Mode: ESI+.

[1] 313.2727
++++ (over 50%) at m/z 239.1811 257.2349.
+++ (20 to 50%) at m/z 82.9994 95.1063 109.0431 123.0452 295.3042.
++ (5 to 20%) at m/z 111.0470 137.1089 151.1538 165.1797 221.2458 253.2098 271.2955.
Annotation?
The ion is C19H37O3+. A better scan would help confirm this. Much of the strong signal is not assigned to this ion. RT 2827 s.

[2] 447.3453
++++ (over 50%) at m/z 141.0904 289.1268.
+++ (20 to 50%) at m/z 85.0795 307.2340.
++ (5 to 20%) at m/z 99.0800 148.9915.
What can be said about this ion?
Ion formula probably C28H47O4+. A better scan would help confirm this. Much of the strong signal is not assigned to this ion. RT 2830 s.

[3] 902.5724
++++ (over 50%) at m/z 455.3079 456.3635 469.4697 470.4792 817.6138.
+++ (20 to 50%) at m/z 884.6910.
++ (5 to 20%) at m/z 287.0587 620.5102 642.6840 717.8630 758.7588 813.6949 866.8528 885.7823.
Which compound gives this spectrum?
Ion formula probably C47H85NO13P+. This ion alone may not settle the call. RT 2831 s.

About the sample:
Organism or sample type: Homo sapiens
Mass spectrometer: LTQ Orbitrap Velos
Study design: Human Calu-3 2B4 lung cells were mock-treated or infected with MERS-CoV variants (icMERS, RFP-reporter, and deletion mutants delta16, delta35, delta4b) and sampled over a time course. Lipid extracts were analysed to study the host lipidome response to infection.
Sample: time: 12 hours; treatment: MERS-CoV delta4b mutant infection; method: lipidomics, positive mode; material: Calu-3 2B4 cells
Title: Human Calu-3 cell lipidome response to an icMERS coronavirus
